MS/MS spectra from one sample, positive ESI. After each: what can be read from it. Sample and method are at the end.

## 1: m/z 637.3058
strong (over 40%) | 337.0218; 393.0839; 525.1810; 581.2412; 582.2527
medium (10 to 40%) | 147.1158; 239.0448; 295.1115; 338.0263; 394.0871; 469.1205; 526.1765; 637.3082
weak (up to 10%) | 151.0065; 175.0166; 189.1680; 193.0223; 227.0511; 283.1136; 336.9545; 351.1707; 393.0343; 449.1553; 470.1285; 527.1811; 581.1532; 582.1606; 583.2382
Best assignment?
Ion C33H51O8P2+, likely [M+H]+ of C33H50O8P2; structure open. A better scan would help confirm this. Confidence 0.74. RT 451 s.
Possible structures for C33H50O8P2 [M+H]+ (probability): 35% CC(C)(C)c1ccc(OP2(=O)OCC3(CO2)COP(=O)(Oc2ccc(C(C)(C)C)cc2C(C)(C)C)OC3)c(C(C)(C)C)c1; 65% something else

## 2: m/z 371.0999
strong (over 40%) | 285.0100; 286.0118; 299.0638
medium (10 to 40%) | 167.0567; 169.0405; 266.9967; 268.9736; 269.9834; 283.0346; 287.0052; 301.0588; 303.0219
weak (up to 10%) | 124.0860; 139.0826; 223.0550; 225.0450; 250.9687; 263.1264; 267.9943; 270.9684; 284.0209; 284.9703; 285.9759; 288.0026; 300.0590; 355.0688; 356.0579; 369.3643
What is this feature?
Likely siloxane background ion. Confidence 0.95. RT 462 s.

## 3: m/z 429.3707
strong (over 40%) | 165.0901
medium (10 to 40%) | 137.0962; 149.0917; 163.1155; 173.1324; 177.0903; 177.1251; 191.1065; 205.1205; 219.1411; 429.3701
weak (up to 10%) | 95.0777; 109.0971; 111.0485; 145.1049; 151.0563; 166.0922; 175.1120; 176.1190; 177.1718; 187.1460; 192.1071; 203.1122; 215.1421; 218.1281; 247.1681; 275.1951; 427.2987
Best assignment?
Small ions: 173.1324 C13H17+, 149.0917 C5H13N2O3+, 137.0962 C9H13O+. RT 545 s.

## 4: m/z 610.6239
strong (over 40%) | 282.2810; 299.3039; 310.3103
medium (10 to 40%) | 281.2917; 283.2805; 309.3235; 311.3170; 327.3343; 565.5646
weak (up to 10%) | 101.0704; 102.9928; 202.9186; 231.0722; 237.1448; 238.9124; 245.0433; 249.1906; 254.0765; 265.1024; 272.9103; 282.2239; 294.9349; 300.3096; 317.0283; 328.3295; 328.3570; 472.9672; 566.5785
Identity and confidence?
Precursor loses C2H7N to 565.5646. Small ions: 101.0704 C4H9N2O+. RT 691 s.

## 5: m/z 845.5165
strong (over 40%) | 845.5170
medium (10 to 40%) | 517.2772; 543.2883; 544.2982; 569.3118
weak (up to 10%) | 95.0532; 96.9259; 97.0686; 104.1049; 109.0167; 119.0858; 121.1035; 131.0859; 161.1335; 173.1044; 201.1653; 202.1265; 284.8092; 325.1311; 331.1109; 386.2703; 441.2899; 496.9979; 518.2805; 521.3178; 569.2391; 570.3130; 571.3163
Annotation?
Tentative composition C49H74NaO10+. A better scan would help confirm this. RT 517 s.

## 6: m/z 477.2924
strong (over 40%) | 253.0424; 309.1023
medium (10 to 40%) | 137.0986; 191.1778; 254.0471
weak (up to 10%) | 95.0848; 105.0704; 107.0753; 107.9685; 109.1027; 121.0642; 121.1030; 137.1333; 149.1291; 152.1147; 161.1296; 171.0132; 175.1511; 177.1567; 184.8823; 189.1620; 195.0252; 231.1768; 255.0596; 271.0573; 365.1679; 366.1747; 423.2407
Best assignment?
Small ions: 149.1291 C6H17N2O2+, 105.0704 C8H9+. RT 533 s.

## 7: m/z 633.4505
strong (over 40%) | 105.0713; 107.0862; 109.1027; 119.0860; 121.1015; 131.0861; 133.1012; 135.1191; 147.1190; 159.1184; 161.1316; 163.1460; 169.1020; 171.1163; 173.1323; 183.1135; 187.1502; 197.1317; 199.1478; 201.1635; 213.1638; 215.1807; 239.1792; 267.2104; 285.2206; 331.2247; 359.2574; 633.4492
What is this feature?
Fragments: 201.1635 C15H21+, 119.0860 C9H11+. Tentative composition C41H61O5+. RT 502 s.

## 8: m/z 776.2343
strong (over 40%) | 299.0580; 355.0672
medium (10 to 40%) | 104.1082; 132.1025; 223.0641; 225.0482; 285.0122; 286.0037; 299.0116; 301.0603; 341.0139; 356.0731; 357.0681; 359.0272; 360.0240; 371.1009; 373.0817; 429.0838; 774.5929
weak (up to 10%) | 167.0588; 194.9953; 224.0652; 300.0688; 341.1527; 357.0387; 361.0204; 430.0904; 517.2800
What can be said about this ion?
Likely siloxane background ion. Confidence 0.95. RT 542 s.

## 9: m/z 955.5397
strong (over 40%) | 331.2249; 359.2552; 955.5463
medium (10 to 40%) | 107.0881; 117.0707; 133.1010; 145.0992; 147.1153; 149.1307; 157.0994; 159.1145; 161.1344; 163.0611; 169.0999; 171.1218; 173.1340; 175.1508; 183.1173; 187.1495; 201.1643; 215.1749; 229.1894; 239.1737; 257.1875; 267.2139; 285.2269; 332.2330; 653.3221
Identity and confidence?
Small ions: 133.1010 C10H13+. RT 473 s.

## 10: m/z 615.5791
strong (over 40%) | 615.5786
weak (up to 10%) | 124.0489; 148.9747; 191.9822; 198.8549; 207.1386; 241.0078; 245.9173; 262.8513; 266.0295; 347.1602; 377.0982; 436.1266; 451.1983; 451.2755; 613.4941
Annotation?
Tentative composition C38H76N2NaO2+. Another ion of the same compound would help confirm this. RT 573 s.

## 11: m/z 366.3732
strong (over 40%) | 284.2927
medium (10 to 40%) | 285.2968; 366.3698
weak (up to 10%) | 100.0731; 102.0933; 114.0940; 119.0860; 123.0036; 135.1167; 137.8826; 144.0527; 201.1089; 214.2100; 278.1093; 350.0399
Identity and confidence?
Composition C24H48NO+; not identified further. A better scan would help confirm this. RT 527 s.

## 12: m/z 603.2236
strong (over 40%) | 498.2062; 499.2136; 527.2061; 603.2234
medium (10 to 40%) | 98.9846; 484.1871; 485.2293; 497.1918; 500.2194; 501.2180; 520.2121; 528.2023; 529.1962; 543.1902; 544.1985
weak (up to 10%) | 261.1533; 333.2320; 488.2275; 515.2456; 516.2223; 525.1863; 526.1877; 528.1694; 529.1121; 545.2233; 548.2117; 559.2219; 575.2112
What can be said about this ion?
Fragment formulas: 543.1902 C34H27N2O5+, 520.2121 C33H30NO5+, 498.2062 C34H28NO3+. Tentative composition C35H31N4O6+. Confidence 0.57. RT 440 s.
Possible structures for C35H30N4O6 [M+H]+ (probability): 46% C=CC1=C(C)C2=NC1=CC1=C(C)C3=C(O)C(O)(C(=O)OC)C(=C4N=C(C=c5[nH]c(c(C=C)c5C)=C2)C(C)=C4C=CC(=O)O)C3=N1; 54% something else

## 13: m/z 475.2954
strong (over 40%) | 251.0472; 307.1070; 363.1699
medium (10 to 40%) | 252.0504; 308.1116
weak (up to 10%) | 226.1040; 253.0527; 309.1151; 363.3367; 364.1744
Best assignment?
Tentative composition C28H44O4P+. A better scan would help confirm this. RT 428 s.

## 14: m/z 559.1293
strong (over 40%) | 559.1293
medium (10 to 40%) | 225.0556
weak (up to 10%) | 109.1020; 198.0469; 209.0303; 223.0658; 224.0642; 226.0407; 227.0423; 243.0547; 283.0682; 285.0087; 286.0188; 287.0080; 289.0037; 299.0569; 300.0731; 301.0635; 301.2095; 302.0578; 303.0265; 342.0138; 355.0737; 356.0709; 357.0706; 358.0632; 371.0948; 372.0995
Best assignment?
No confident match or formula. RT 462 s.

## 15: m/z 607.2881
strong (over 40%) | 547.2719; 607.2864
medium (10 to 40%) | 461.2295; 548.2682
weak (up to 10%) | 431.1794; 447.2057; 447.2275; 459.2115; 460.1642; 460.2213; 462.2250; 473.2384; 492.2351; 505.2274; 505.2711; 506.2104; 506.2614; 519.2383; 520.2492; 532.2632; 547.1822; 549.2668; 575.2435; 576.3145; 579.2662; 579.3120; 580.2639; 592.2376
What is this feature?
Assigned ions: 519.2383 C31H35O7+, 461.2295 C27H34NaO5+. Tentative composition C33H44NaO9+. RT 490 s.

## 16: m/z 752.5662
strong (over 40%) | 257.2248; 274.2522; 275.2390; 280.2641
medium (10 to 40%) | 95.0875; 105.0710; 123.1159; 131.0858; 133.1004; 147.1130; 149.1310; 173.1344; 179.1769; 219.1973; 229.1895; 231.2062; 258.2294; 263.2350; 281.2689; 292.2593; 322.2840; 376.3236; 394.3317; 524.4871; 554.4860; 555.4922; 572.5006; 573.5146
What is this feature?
Tentative composition C43H78NO9+. A better scan would help confirm this. RT 531 s.

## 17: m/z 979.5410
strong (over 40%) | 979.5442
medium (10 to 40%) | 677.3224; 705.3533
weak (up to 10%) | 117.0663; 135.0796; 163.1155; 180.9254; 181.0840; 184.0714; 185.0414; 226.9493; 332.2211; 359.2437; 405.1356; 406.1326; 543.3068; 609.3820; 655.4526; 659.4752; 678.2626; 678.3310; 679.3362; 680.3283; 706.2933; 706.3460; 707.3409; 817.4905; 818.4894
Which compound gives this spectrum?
Precursor loses C6H10O5 to 817.4905. Small ions: 117.0663 C4H9N2O2+. RT 475 s.

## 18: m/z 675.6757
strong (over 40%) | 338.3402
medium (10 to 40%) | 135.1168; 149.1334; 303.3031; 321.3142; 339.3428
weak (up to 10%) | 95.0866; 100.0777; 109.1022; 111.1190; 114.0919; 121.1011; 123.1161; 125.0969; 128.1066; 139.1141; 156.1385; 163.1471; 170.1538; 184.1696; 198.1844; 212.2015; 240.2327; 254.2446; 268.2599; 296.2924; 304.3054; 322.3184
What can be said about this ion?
Tentative composition C44H87N2O2+. Another ion of the same compound would help confirm this. RT 505 s.

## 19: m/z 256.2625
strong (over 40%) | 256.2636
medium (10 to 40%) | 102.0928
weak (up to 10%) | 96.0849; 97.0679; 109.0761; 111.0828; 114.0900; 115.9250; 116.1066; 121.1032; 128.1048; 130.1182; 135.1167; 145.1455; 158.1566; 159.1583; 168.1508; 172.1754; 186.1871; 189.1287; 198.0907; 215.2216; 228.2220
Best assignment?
Tentative composition C16H34NO+. A better scan would help confirm this. RT 429 s.

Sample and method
Study organism: Coral
Instrument: Q Exactive
Study: Coral Organelles
MassIVE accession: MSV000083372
